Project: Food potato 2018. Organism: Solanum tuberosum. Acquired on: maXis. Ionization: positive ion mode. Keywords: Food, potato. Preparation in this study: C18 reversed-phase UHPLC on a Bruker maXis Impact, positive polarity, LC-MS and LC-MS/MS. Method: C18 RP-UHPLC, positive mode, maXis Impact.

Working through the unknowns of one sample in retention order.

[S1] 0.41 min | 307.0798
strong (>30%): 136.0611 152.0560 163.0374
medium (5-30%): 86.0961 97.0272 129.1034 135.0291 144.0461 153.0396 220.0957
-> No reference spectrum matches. No formula scored well. Fragments with one fitting formula: 86.0961 C5H12N+.

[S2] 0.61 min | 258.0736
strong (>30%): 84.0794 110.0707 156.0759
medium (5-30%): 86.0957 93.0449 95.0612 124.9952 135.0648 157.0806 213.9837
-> Tentatively pantothenic acid, CC(C)(CO)C(O)C(=O)NCCC(=O)O (C9H17NO5, [M+K]+). Another ion of the same compound would help confirm this. Estimated probability 0.59.
Peak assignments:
  84.0794 C5H10N+ (loss of C4H7KO5)
  86.0957 C5H12N+ (loss of C4H5KO5)
  135.0648 C5H11O4+ (loss of C4H6KNO)

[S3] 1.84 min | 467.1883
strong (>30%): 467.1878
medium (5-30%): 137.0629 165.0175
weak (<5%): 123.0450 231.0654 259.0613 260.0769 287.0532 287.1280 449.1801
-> Ion formula C21H32NaO10+; adduct and structure open. Another ion of the same compound would help confirm this.
